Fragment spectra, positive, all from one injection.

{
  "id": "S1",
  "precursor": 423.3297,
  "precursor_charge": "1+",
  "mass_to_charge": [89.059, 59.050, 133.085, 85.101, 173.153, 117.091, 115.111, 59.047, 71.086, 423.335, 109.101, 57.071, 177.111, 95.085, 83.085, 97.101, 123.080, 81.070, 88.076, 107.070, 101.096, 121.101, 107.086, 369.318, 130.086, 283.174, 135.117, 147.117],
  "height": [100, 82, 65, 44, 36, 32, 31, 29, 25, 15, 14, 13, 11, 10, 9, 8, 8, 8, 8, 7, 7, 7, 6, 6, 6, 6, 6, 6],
  "assignment": ["C4H9O2+", "C3H7O+", "C6H13O3+", "C6H13+", "C10H21O2+", "C6H13O2+", "C7H15O+", "", "C5H11+", "", "C8H13+", "", "C8H17O4+", "C7H11+", "C6H11+", "C7H13+", "C8H11O+", "C6H9+", "", "C4H11O3+", "C6H13O+", "C9H13+", "C8H11+", "", "", "C12H27O7+ (loss of C10H20)", "C10H15+", "C11H15+"]
}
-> Ion C22H47O7+, likely [M+H]+ of C22H46O7; structure open. Likely class: Organooxygen compounds. (p = 0.83). Retention time: 9.2 min.
Structure candidates for C22H46O7 [M+H]+, most likely first: CCCCCCCCCCOCCOCCOCCOCCOCCOCCO (0.29); CCCCCCOCCOCCOCCOCCOCCOCCOCCCC (0.06); other (0.65)

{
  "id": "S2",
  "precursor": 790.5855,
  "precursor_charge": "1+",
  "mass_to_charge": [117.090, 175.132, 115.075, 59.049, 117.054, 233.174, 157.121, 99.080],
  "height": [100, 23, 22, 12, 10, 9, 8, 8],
  "assignment": ["C6H13O2+", "C9H19O3+", "C6H11O2+", "C3H7O+", "C5H9O3+", "C12H25O4+", "C9H17O2+", "C6H11O+"]
}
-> [M+NH4]+ of C39H80O14, probably CC(O)COC(C)COC(C)COC(C)COC(C)COC(C)COC(C)COC(C)COC(C)COC(C)COC(C)COC(C)COC(C)CO. (p = 0.74). Retention time: 9.4 min.
Structure candidates for C39H80O14 [M+NH4]+, most likely first: CC(O)COC(C)COC(C)COC(C)COC(C)COC(C)COC(C)COC(C)COC(C)COC(C)COC(C)COC(C)COC(C)CO (0.74); other (0.26)

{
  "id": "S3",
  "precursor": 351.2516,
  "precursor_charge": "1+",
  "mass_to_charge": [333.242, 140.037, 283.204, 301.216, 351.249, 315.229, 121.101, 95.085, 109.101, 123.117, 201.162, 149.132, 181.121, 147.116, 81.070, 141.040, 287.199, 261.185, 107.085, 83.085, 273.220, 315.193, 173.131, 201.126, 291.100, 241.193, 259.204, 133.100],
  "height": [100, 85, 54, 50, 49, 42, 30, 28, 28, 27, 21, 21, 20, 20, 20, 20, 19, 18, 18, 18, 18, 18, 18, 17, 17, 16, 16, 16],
  "assignment": ["", "", "C20H27O+ (loss of CH8O3)", "C20H29O2+ (loss of CH6O2)", "precursor", "C21H31O2+ (loss of 2 H2O)", "C9H13+", "C7H11+", "C8H13+", "C9H15+", "C15H21+ (loss of C6H14O4)", "C11H17+", "C11H17O2+ (loss of C10H18O2)", "C11H15+", "C6H9+", "", "C19H27O2+ (loss of C2H8O2)", "", "C8H11+", "C6H11+", "C19H29O+ (loss of C2H6O3)", "", "C13H17+ (loss of C8H18O4)", "", "", "C18H25+ (loss of C3H10O4)", "C18H27O+ (loss of C3H8O3)", "C10H13+"]
}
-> Ion C21H35O4+, likely [M+H]+ of C21H34O4; structure open. (p = 0.91). Retention time: 9.0 min.

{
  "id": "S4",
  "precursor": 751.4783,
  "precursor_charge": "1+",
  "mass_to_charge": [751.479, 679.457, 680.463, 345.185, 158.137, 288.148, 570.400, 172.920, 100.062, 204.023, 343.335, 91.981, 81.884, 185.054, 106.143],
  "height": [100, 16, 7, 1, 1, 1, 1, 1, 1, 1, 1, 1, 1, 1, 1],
  "assignment": ["precursor", "C33H68NaO12+ (loss of C3H4O2)", "", "", "", "", "", "", "", "", "", "", "", "", ""]
}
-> Best ion formula, uncertain: C36H72NaO14+. This ion alone may not settle the call. (p = 0.77). Retention time: 9.0 min.

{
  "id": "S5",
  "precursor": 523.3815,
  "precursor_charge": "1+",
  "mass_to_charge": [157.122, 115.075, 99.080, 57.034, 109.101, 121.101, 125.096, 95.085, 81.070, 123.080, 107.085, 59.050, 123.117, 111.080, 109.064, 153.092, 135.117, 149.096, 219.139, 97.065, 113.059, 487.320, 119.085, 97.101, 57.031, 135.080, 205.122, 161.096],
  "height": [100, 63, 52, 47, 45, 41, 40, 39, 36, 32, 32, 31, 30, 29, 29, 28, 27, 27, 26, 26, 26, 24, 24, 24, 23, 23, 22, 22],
  "assignment": ["C9H17O2+", "C6H11O2+", "C6H11O+", "C3H5O+", "C8H13+", "C9H13+", "C8H13O+", "C7H11+", "C6H9+", "C8H11O+", "C8H11+", "C3H7O+", "C9H15+", "C7H11O+", "C7H9O+", "", "C10H15+", "C10H13O+", "", "C6H9O+", "C6H9O2+", "", "C9H11+", "C7H13+", "", "C9H11O+", "", "C11H13O+"]
}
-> Ion C27H55O9+, likely [M+H]+ of C27H54O9; structure open. Likely class: Organooxygen compounds. A better scan would help confirm this. (p = 0.86). Retention time: 9.2 min.
Structure candidates, most likely first: PPG (9), CC(O)COC(C)COC(C)COC(C)COC(C)COC(C)COC(C)COC(C)COC(C)CO as [M+H-H2O]+ (0.13); C=CCOCC(C)OCC(C)OCC(C)OCC(C)OCC(C)OCC(C)OCC(C)OCC(C)O as [M+H]+ (in silico) (0.11); C=CCOC(C)COC(C)COC(C)COC(C)COC(C)COC(C)COC(C)COC(C)CO as [M+H]+ (in silico) (0.03); other (0.73)

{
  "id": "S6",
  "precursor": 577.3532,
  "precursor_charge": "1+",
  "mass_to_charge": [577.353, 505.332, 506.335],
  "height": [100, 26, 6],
  "assignment": ["precursor", "C24H50NaO9+ (loss of C3H4O2)", ""]
}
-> [M+Na]+ of C27H54O11; best candidate, uncertain: CCCCCCCCOCCOCCOCCOCCOCCOCCOCCOCCOCCC(=O)O. Likely class: Carboxylic acids and derivatives. (p = 0.51). Retention time: 7.8 min.
Structure candidates for C27H54O11 [M+Na]+, most likely first: CCCCCCCCOCCOCCOCCOCCOCCOCCOCCOCCOCCC(=O)O (0.51); other (0.49)

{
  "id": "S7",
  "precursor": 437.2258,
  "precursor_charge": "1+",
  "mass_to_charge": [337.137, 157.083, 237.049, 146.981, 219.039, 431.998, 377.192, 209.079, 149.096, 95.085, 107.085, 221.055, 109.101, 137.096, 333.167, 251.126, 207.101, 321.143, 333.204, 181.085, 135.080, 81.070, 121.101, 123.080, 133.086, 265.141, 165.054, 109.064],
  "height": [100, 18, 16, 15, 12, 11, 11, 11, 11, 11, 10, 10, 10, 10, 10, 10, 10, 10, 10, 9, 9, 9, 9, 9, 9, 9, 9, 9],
  "assignment": ["C12H27NaO7P+ (loss of C6H12O)", "C6H14NaO3+", "C6H15NaO6P+", "C2H5NaO4P+", "", "", "", "C11H13O4+", "C10H13O+", "C7H11+", "C8H11+", "", "C8H13+", "C9H13O+", "", "", "C12H15O3+", "C12H27NaO6P+ (loss of C6H12O2)", "", "C10H13O3+", "C9H11O+", "C6H9+", "C9H13+", "C8H11O+", "C6H13O3+", "", "C9H9O3+", "C7H9O+"]
}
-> Likely bis(2-butoxyethyl) 2-(3-hydroxybutoxy)ethyl phosphate, CCCCOCCOP(=O)(OCCOCCCC)OCCOCCC(C)O or a close isomer (C18H39O8P, [M+Na]+). (p = 0.74). Retention time: 8.1 min.
Structure candidates for C18H39O8P [M+Na]+, most likely first: bis(2-butoxyethyl) 2-(3-hydroxybutoxy)ethyl phosphate, CCCCOCCOP(=O)(OCCOCCCC)OCCOCCC(C)O (0.35); other (0.65)

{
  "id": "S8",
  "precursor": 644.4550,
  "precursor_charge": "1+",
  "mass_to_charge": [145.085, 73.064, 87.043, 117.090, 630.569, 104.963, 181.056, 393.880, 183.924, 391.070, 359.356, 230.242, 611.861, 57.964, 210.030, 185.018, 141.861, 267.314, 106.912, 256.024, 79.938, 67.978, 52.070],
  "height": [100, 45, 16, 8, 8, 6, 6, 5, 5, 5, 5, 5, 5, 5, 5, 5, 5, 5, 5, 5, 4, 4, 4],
  "assignment": ["C7H13O3+", "C4H9O+", "C4H7O2+", "C6H13O2+", "", "", "", "", "", "", "", "", "", "", "", "", "", "", "", "", "", "", ""]
}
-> Ion C31H66NO12+, likely [M+NH4]+ of C31H62O12; structure open. A better scan would help confirm this. (p = 0.80). Retention time: 9.1 min.

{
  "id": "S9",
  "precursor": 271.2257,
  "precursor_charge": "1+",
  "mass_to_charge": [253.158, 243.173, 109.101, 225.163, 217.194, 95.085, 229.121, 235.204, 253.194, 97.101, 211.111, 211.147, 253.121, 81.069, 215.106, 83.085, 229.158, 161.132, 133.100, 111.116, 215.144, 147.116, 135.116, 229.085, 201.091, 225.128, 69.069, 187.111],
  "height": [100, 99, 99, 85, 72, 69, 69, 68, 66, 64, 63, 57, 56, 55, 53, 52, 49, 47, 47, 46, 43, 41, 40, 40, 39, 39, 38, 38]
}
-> Best ion formula, uncertain: C16H31O3+. Retention time: 9.4 min.

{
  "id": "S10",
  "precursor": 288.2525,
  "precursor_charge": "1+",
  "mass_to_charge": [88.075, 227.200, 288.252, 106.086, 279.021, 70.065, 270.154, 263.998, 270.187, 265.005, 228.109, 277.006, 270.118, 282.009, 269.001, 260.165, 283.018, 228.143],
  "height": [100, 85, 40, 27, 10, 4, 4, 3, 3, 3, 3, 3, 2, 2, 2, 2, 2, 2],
  "assignment": ["C4H10NO+", "C14H27O2+ (loss of C2H7NO)", "precursor", "C4H12NO2+ (loss of C12H22O)", "", "", "", "", "", "", "", "", "", "", "", "", "", ""]
}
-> [M+H]+ of C16H33NO3; a weak lead is Lauryl diethanolamide, CCCCCCCCCCCC(=O)N(CCO)CCO or something close to it. Likely class: Fatty Acyls. A better scan would help confirm this. (p = 0.55). Retention time: 8.1 min.
Structure candidates for C16H33NO3 [M+H]+, most likely first: Lauryl diethanolamide, CCCCCCCCCCCC(=O)N(CCO)CCO (0.55); 2-(2-hydroxyethylamino)ethyl dodecanoate, CCCCCCCCCCCC(=O)OCCNCCO (0.05); other (0.40)

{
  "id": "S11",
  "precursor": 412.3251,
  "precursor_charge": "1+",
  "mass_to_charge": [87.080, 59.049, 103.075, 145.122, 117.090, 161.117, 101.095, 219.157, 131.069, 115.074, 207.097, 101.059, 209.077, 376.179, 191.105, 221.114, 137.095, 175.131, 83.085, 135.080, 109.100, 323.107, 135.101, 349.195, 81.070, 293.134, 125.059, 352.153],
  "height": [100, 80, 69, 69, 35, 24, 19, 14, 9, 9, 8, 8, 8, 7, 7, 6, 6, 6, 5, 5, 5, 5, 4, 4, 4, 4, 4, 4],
  "assignment": ["C5H11O+", "C3H7O+", "C5H11O2+", "C8H17O2+", "C6H13O2+", "C8H17O3+", "C6H13O+", "C11H23O4+ (loss of C9H23NO3)", "C6H11O3+", "C6H11O2+", "", "C5H9O2+", "", "", "", "", "C9H13O+", "", "C6H11+", "C9H11O+", "C8H13+", "", "C6H15O3+", "", "C6H9+", "", "C7H9O2+", ""]
}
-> Ion C20H46NO7+, likely [M+NH4]+ of C20H42O7; structure open. (p = 0.85). Retention time: 7.9 min.
Structure candidates for C20H42O7 [M+NH4]+, most likely first: CCOCC(C)OCC(C)OCC(C)OCC(C)OCC(C)OCC(C)O (0.41); CCOC(C)COC(C)COC(C)COC(C)COC(C)COC(C)CO (0.25); other (0.34)

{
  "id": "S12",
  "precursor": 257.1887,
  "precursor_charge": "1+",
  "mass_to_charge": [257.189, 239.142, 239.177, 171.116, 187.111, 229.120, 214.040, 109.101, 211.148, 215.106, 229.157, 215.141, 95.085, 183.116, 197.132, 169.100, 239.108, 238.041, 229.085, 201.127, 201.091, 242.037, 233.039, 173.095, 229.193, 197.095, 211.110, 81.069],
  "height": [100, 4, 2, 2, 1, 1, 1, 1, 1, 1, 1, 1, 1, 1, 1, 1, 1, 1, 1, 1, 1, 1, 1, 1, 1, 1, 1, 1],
  "assignment": ["precursor", "", "C18H23+ (loss of H2O)", "C13H15+ (loss of C5H10O)", "C13H15O+ (loss of C5H10)", "", "", "C8H13+ (loss of C10H12O)", "C16H19+ (loss of C2H6O)", "", "C16H21O+ (loss of C2H4)", "", "C7H11+ (loss of C11H14O)", "C14H15+ (loss of C4H10O)", "C15H17+ (loss of C3H8O)", "C13H13+ (loss of C5H12O)", "", "", "", "C14H17O+ (loss of C4H8)", "", "", "", "C12H13O+ (loss of C6H12)", "C17H25+ (loss of CO)", "", "", "C6H9+ (loss of C12H16O)"]
}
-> Composition C18H25O+; not identified further. (p = 1.00). Retention time: 9.4 min.

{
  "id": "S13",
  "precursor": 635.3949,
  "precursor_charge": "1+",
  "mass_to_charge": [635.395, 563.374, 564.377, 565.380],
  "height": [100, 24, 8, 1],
  "assignment": ["precursor", "C27H56NaO10+ (loss of C3H4O2)", "", ""]
}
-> Ion C30H60NaO12+, likely [M+Na]+ of C30H60O12; structure open. This ion alone may not settle the call. (p = 0.90). Retention time: 8.3 min.

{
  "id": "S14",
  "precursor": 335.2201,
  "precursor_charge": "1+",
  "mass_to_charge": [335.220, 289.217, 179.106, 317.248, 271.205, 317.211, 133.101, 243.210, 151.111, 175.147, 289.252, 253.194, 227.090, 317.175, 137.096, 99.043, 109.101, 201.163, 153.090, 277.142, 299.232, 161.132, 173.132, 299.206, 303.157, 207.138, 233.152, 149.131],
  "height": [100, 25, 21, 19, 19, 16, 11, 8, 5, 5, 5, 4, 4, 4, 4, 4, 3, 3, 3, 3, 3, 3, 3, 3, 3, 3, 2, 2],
  "assignment": ["precursor", "", "C11H15O2+ (loss of C9H16O2)", "", "C19H27O+ (loss of CH2O2 + H2O)", "", "C10H13+", "C18H27+ (loss of C2H4O4)", "C10H15O+ (loss of C10H16O3)", "C13H19+ (loss of C7H12O4)", "", "C19H25+ (loss of CH6O4)", "", "", "C9H13O+ (loss of C11H18O3)", "C5H7O2+", "C8H13+", "C15H21+ (loss of C5H10O4)", "C9H13O2+ (loss of C11H18O2)", "C16H21O4+ (loss of C4H10)", "", "C12H17+ (loss of C8H14O4)", "C13H17+ (loss of C7H14O4)", "", "", "C13H19O2+ (loss of C7H12O2)", "C15H21O2+ (loss of C5H10O2)", "C11H17+ (loss of C9H14O4)"]
}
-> Composition C20H31O4+; not identified further. (p = 1.00). Retention time: 8.2 min.

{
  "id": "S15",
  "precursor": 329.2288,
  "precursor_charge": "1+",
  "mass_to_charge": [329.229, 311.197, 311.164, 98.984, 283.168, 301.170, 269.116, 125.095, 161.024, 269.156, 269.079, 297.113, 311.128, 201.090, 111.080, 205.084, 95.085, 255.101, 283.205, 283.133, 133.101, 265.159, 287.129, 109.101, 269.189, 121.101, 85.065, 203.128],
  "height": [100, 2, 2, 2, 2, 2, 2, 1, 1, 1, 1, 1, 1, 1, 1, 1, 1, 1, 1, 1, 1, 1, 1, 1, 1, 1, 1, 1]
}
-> Composition C16H34NaO5+; not identified further. This ion alone may not settle the call. Retention time: 8.2 min.

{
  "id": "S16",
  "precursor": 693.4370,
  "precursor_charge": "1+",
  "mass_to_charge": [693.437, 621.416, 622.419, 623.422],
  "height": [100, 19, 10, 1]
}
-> Ion C33H66NaO13+, likely [M+Na]+ of C33H66O13; structure open. This ion alone may not settle the call. (p = 0.89). Retention time: 8.7 min.

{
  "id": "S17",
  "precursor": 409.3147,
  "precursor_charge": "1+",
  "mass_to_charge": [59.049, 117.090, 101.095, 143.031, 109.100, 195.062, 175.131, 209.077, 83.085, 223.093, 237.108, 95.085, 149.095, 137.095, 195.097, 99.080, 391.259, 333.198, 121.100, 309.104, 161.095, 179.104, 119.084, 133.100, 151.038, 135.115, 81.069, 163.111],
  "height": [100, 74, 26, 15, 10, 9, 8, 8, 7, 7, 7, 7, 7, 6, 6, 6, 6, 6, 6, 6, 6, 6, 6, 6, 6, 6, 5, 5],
  "assignment": ["C3H7O+", "C6H13O2+", "C6H13O+", "", "C8H13+", "", "C9H19O3+", "", "C6H11+", "", "", "C7H11+", "C10H13O+", "C9H13O+", "", "C6H11O+", "", "", "C9H13+", "", "C11H13O+", "", "C9H11+", "", "", "C10H15+", "C6H9+", "C11H15O+"]
}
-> Best ion formula, uncertain: C21H45O7+. (p = 0.63). Retention time: 8.5 min.
Structure candidates for C21H44O7 [M+H]+, most likely first: CC(O)COC(C)COC(C)COC(C)COC(C)COC(C)COC(C)C (in silico) (0.07); CC(C)OC(C)COC(C)COC(C)COC(C)COC(C)COC(C)CO (0.06); other (0.87)

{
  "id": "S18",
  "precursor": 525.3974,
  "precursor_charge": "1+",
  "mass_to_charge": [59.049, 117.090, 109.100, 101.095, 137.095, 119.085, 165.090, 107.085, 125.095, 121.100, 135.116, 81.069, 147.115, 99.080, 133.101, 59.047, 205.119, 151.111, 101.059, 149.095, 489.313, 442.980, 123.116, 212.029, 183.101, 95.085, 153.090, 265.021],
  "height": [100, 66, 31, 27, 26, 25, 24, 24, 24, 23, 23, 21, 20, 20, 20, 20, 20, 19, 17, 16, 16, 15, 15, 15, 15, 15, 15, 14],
  "assignment": ["C3H7O+", "C6H13O2+", "C8H13+", "C6H13O+", "C9H13O+", "C9H11+", "C10H13O2+", "C8H11+", "C8H13O+", "C9H13+", "C10H15+", "C6H9+", "C11H15+", "C6H11O+", "C10H13+", "", "", "C10H15O+", "C5H9O2+", "C10H13O+", "", "", "C9H15+", "", "C10H15O3+", "C7H11+", "C9H13O2+", ""]
}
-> Ion C27H57O9+, likely [M+H]+ of C27H56O9; structure open. Likely class: Organooxygen compounds. A better scan would help confirm this. (p = 0.76). Retention time: 9.3 min.

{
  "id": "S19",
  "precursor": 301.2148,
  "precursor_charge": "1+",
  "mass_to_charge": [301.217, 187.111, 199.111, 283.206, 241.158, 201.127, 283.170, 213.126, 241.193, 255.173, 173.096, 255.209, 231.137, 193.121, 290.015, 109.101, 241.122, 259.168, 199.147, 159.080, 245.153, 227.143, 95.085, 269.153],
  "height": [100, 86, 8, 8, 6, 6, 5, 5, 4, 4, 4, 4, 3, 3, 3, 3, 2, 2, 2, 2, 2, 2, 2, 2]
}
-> Tentative formulas, best first: C20H29O2+ (76% of fragment height). If C20H29O2+: fragment formulas: 255.209 C19H27+, 255.173 C18H23O+, 241.193 C18H25+, 241.158 C17H21O+, 213.126 C15H17O+, 201.127 C14H17O+, 199.111 C14H15O+, 187.111 C13H15O+, 173.096 C12H13O+. Retention time: 9.3 min.

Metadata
Source given for the study: environmental samples
Mass spectrometer: LTQ Orbitrap Elite
Study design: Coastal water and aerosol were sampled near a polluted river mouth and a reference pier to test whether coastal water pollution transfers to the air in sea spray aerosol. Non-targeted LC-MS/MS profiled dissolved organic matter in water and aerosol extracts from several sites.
This injection: setting: coastal air; material: aerosol; site: Border Field; method: LC-MS/MS positive mode, LTQ Orbitrap Elite; latitude and longitude as deposited: 32.54 N, 117.12 W
Project: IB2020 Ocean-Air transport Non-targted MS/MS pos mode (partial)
